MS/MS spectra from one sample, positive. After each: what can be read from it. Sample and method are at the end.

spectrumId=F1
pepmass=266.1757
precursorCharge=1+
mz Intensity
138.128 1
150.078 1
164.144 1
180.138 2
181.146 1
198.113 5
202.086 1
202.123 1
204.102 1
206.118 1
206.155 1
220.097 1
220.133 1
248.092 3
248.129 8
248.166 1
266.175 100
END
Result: Ion formula probably C15H24NO3+. A better scan would help confirm this. tR 0.8 min.

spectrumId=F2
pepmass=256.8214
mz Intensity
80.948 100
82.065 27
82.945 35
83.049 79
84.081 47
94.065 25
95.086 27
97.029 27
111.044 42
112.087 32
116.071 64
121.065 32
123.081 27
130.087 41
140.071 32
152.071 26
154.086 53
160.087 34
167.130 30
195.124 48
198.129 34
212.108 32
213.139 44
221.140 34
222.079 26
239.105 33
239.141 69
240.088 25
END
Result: Likely inorganic or metal-containing ion. A better scan would help confirm this. tR 0.7 min.

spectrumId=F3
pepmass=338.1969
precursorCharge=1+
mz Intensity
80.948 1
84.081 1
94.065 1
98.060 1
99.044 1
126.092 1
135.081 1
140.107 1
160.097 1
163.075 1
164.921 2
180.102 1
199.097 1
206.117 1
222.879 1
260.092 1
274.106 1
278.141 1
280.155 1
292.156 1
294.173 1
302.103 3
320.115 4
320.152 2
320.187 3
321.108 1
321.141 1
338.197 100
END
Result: Ion formula probably C18H28NO5+. A better scan would help confirm this. tR 0.8 min.

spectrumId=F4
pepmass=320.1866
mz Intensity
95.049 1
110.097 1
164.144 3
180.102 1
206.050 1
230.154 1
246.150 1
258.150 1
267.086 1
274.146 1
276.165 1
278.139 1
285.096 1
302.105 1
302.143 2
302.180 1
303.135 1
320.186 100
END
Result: Ion formula probably C18H26NO4+. A better scan would help confirm this. tR 0.8 min.
Peaks: 320.186 C18H26NO4+ precursor; 278.139 C15H20NO4+; 258.150 C16H20NO2+; 246.150 C15H20NO2+; 230.154 C15H20NO+; 180.102 C10H14NO2+; 164.144 C11H18N+; 110.097 C7H12N+; 95.049 C6H7O+

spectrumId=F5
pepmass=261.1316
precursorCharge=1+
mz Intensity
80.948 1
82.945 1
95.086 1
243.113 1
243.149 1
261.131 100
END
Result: Ion formula C10H22NaO6+; adduct and structure open. Another ion of the same compound would help confirm this. tR 0.8 min.

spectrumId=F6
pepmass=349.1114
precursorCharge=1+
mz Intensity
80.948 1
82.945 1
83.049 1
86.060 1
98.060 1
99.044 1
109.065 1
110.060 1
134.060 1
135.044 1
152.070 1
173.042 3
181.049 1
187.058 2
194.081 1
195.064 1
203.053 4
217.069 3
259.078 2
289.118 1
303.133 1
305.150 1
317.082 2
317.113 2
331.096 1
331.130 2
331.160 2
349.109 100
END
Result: Ion formula probably C12H22NaO10+. A better scan would help confirm this. tR 0.8 min.

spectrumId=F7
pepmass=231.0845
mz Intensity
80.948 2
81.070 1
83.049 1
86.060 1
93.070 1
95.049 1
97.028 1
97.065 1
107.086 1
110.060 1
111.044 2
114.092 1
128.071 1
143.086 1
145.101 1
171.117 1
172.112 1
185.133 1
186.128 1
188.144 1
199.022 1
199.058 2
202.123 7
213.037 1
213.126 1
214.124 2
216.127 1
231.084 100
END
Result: Ion formula probably C8H16NaO6+. A better scan would help confirm this. tR 0.8 min.

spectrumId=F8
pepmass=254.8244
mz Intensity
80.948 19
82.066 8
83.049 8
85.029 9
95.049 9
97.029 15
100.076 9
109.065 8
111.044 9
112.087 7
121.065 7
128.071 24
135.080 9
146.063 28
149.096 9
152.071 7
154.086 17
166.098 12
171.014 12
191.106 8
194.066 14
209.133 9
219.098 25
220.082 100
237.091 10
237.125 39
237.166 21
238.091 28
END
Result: Reads as salt cluster ion (Cl4Na5+). A better scan would help confirm this. tR 0.7 min.

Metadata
Source given for the study: environmental samples
Acquired on: Q Exactive
Study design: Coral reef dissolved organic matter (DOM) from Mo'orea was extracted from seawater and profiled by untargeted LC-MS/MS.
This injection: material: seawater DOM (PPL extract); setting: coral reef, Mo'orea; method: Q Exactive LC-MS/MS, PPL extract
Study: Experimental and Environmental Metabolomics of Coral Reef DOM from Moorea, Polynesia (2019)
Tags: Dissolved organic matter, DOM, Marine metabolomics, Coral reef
